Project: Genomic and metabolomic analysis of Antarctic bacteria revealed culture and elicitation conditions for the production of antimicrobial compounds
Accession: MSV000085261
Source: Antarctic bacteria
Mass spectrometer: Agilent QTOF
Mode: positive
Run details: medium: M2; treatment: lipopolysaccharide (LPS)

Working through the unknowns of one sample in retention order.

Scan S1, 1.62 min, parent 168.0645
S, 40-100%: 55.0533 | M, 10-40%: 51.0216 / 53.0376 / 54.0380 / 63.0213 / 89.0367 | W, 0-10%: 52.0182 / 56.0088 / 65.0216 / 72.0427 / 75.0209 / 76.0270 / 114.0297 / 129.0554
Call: The ion is C8H10NO3+. A better scan would help confirm this.
Peak assignments: m/z 129.0554 C6H9O3+ loss of C2HN | m/z 89.0367 C7H5+ loss of CH5NO3 | m/z 72.0427 C3H6NO+ loss of C5H4O2 | m/z 65.0216 CH5O3+ loss of C7H5N | m/z 63.0213 C5H3+ loss of C3H7NO3 | m/z 55.0533 C4H7+ loss of C4H3NO3 | m/z 53.0376 C4H5+ loss of C4H5NO3 | m/z 52.0182 C3H2N+ loss of C5H8O3 | m/z 51.0216 C4H3+ loss of C4H7NO3

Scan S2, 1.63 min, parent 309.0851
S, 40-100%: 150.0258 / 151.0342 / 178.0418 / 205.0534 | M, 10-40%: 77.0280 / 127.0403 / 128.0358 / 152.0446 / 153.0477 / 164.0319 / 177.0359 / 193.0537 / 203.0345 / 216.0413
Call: The ion is C17H13N2O4+. A better scan would help confirm this. Much of the strong signal is not assigned to this ion.

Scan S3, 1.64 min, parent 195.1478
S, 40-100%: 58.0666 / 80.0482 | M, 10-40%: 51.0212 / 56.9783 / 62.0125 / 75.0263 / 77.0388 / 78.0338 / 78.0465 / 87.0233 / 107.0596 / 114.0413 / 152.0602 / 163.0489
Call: Tentative composition C11H19N2O+. A better scan would help confirm this. Much of the strong signal is not assigned to this ion.

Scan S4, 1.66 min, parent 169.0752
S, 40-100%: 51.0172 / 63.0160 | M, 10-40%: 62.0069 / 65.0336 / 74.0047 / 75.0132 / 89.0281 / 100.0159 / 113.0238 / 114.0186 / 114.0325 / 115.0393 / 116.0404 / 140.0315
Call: The ion is C11H9N2+. A better scan would help confirm this. Much of the strong signal is not assigned to this ion.

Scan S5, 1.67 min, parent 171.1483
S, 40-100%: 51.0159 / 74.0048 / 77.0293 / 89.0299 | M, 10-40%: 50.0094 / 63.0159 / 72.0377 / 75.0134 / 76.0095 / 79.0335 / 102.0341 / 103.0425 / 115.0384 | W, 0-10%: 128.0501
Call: Tentative composition C9H19N2O+. A better scan would help confirm this. Much of the strong signal is not assigned to this ion.

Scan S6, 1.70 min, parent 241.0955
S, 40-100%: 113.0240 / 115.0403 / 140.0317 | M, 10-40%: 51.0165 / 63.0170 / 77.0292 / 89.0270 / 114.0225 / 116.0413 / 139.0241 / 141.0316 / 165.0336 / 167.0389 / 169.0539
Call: Tentative composition C14H13N2O2+. A better scan would help confirm this. Much of the strong signal is not assigned to this ion.

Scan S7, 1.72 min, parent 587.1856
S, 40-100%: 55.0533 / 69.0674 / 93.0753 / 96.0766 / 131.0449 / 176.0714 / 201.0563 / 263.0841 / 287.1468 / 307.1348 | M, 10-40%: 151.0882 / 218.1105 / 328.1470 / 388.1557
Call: Precursor loses C12H20O10 to 263.0841. By mass alone: 55.0533 C4H7+.

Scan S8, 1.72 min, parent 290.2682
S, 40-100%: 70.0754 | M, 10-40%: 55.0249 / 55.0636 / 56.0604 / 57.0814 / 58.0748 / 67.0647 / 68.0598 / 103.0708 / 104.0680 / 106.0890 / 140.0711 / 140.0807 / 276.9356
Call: The ion is C16H36NO3+. A better scan would help confirm this. Much of the strong signal is not assigned to this ion.
